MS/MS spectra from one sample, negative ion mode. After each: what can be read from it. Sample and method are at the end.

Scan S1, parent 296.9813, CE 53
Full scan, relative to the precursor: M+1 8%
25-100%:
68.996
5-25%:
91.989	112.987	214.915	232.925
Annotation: Tentative composition C5H4F6NaO6-. This ion alone may not settle the call. Confidence 0.83. Retention time: 798 s.

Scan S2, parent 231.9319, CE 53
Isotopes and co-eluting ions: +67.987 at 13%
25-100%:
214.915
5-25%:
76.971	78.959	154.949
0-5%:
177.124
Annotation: Likely inorganic or metal-containing ion. Confidence 0.80. Retention time: 802 s.

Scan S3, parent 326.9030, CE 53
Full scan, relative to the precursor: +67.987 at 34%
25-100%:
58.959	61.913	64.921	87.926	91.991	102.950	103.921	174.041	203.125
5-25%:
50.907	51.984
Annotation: Likely inorganic or metal-containing ion. Confidence 0.65. Retention time: 802 s.

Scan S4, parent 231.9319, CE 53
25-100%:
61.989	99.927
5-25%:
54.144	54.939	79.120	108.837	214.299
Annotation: Likely inorganic or metal-containing ion. This scan alone may not settle the call. Confidence 0.78. Retention time: 805 s.

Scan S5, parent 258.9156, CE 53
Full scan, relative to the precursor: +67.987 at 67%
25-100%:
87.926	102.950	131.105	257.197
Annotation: Likely inorganic or metal-containing ion. This scan alone may not settle the call. Confidence 0.78. Retention time: 805 s.

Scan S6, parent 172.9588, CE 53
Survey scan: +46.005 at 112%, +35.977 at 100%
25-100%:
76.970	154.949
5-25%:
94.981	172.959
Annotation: Likely inorganic or metal-containing ion. Confidence 0.80. Retention time: 808 s.

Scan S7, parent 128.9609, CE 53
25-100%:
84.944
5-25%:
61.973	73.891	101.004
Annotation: Likely inorganic or metal-containing ion. Confidence 0.65. The spectrum may be mixed. Retention time: 812 s.

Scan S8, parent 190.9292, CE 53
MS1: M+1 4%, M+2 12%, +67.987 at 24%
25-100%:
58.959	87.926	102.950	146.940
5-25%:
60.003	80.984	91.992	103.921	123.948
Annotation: Likely inorganic or metal-containing ion. Confidence 0.80. Retention time: 818 s.

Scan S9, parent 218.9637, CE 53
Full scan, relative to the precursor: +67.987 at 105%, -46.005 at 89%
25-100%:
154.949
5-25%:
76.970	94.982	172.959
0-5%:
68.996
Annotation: Tentative composition C3H7O7S2-. Confidence 0.79. Retention time: 818 s.
Peaks: 76.970: CHO2S-; 94.982: CH3O3S-; 154.949: C2H3O4S2-; 172.959: C2H5O5S2-

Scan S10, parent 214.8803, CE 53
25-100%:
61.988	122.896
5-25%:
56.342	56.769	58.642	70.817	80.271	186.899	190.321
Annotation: Likely inorganic or metal-containing ion. Confidence 0.80. Retention time: 818 s.

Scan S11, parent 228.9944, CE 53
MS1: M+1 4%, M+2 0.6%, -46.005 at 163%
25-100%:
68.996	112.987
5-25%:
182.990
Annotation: Tentative composition C4H3F6O4-. Confidence 0.84. Retention time: 821 s.
Peaks: 68.996: CF3-; 182.990: C3HF6O2-

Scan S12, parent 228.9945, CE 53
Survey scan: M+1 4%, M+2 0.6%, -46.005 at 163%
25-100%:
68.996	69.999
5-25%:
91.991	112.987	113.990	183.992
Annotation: Ion formula C4H3F6O4-; adduct and structure open. This scan alone may not settle the call. Confidence 0.94. Retention time: 821 s.
Peaks: 68.996: CF3-

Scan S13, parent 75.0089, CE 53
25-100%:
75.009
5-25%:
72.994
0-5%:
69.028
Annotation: C2H3O3-; most likely C2H4O3 as [M-H]-. No structure assigned. Retention time: 821 s.

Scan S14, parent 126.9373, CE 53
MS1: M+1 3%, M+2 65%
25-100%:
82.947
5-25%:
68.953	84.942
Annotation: Likely inorganic or metal-containing ion. This scan alone may not settle the call. Confidence 0.78. Retention time: 827 s.

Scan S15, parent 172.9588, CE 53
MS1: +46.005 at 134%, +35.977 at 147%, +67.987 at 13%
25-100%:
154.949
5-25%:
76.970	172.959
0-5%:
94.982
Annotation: Likely inorganic or metal-containing ion. Confidence 0.80. Retention time: 834 s.

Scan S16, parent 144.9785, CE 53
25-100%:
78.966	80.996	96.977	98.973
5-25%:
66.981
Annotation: Likely inorganic or metal-containing ion. Confidence 0.80. The spectrum may be mixed. Retention time: 837 s.

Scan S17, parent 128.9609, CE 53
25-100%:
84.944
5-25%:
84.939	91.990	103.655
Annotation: Likely inorganic or metal-containing ion. This scan alone may not settle the call. Confidence 0.78. The spectrum may be mixed. Retention time: 838 s.

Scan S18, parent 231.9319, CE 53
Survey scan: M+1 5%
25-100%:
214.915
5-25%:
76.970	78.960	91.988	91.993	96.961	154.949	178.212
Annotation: Likely inorganic or metal-containing ion. Confidence 0.80. Retention time: 838 s.

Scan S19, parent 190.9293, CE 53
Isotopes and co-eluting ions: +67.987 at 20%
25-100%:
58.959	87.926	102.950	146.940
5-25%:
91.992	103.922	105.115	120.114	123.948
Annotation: Likely inorganic or metal-containing ion. Confidence 0.80. Retention time: 840 s.

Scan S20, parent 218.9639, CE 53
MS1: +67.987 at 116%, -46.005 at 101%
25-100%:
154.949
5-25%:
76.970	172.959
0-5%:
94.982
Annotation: Tentative composition C3H7O7S2-. Confidence 0.79. Retention time: 841 s.
Peaks: 76.970: CHO2S-; 154.949: C2H3O4S2-; 172.959: C2H5O5S2-

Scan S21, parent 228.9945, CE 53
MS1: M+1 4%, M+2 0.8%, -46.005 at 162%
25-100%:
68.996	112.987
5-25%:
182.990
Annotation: Tentative composition C4H3F6O4-. Confidence 0.84. Retention time: 843 s.
Peaks: 68.996: CF3-; 182.990: C3HF6O2-

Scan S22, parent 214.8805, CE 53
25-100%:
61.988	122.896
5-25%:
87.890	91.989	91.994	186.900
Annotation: Likely inorganic or metal-containing ion. Confidence 0.80. Retention time: 844 s.

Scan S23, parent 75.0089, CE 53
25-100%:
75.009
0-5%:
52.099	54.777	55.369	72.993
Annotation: Ion formula C2H3O3-; adduct and structure open. This scan alone may not settle the call. Retention time: 847 s.

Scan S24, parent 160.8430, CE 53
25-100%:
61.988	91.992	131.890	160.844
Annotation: Likely inorganic or metal-containing ion. This scan alone may not settle the call. Confidence 0.78. Retention time: 854 s.

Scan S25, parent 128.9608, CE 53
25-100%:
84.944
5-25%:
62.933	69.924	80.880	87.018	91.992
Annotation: Likely inorganic or metal-containing ion. This scan alone may not settle the call. Confidence 0.78. The spectrum may be mixed. Retention time: 863 s.

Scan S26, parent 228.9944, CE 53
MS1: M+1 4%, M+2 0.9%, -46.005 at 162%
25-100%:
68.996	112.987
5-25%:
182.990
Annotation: Ion formula C4H3F6O4-; adduct and structure open. Confidence 0.99. Retention time: 866 s.
Peaks: 68.996: CF3-; 182.990: C3HF6O2-

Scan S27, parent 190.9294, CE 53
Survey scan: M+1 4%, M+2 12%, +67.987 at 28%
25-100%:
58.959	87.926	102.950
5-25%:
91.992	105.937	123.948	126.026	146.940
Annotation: Likely inorganic or metal-containing ion. Confidence 0.80. Retention time: 866 s.

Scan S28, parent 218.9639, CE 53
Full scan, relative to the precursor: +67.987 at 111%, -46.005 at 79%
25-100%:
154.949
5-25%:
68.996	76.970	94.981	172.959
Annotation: Tentative composition C3H7O7S2-. Confidence 0.79. Retention time: 866 s.
Peaks: 76.970: CHO2S-; 94.981: CH3O3S-; 154.949: C2H3O4S2-; 172.959: C2H5O5S2-

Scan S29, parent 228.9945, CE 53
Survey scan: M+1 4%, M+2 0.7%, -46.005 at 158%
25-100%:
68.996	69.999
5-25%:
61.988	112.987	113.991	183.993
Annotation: Ion formula C4H3F6O4-; adduct and structure open. This scan alone may not settle the call. Confidence 0.97. Retention time: 869 s.
Peaks: 68.996: CF3-

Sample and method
MS platform: Thermo Q Exactive Orbitrap
Sample metadata: run type: blank
Study: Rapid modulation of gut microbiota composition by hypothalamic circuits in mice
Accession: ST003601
